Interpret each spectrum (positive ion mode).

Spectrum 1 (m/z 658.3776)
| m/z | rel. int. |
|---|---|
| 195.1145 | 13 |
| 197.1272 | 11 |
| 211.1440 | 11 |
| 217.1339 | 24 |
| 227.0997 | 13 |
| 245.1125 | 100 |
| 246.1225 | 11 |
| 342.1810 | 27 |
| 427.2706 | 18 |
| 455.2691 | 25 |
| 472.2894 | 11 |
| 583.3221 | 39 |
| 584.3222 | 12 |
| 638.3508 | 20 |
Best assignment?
No confident formula. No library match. Observed at 5.6 min.

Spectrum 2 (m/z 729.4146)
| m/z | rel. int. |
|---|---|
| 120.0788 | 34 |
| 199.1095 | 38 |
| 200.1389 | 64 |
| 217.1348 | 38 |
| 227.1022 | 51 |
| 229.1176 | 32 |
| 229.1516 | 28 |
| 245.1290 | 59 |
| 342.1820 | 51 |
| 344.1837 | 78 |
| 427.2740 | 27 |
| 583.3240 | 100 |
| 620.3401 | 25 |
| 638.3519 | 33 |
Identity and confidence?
Mass differences fit C3H9NO2 to 638.3519. No confident formula. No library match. Observed at 5.7 min.

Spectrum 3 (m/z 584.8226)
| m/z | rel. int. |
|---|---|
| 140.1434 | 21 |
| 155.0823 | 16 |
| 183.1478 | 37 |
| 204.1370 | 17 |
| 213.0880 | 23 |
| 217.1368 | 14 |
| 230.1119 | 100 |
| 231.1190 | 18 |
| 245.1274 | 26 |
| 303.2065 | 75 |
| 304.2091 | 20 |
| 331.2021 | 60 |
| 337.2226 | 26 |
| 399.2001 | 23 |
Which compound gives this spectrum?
Fragments with one fitting formula: 140.1434 C9H18N+. No confident formula. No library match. Observed at 5.7 min.

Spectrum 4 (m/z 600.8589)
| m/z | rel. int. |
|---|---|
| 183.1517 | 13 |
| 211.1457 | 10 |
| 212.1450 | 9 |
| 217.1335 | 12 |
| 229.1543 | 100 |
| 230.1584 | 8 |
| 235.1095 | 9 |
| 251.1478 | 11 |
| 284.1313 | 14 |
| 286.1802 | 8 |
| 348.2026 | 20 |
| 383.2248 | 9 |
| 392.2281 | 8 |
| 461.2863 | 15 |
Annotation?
No confident formula. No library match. Observed at 5.7 min.

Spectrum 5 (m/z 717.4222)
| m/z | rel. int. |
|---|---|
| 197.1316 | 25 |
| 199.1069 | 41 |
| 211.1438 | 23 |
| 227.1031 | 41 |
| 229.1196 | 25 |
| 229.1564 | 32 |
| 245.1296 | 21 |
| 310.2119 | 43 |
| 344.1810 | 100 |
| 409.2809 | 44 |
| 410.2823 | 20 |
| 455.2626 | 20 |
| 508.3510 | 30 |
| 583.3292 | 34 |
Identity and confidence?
No confident formula. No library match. Observed at 5.8 min.

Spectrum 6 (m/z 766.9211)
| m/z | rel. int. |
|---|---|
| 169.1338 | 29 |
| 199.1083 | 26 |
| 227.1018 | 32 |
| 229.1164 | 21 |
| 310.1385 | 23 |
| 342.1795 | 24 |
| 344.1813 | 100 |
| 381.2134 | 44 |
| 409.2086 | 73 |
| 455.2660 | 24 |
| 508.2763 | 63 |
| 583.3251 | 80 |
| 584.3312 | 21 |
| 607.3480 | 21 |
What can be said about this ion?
Fragments with one fitting formula: 169.1338 C9H17N2O+. No confident formula. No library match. Observed at 5.8 min.

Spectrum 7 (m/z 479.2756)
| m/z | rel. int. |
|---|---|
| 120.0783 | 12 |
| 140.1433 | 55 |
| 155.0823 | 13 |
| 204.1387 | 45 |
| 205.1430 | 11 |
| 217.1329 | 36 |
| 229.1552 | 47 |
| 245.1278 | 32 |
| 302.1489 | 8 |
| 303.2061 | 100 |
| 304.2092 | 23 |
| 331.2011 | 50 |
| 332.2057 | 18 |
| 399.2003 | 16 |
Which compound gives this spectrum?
Fragments with one fitting formula: 140.1433 C9H18N+. Candidate ion formulas, none certain: C25H39N2O7+ 0.09. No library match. Observed at 5.9 min.

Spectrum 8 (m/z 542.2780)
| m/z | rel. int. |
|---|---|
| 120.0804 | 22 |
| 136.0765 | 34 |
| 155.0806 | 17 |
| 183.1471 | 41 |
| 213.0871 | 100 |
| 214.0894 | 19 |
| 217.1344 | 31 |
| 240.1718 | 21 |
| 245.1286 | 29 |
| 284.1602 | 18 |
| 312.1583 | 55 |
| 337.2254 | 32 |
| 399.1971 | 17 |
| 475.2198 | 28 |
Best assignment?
Fragments with one fitting formula: 120.0804 C8H10N+. No confident formula. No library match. Observed at 5.9 min.

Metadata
Organism or sample type: Staphylococcus aureus
MS platform: impact
Study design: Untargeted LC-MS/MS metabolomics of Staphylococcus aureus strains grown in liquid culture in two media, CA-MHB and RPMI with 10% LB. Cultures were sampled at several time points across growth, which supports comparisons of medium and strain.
Strain: LAC
Time: 3.0 h
Medium: CA-MHB
Method: positive polarity, MS2
Title: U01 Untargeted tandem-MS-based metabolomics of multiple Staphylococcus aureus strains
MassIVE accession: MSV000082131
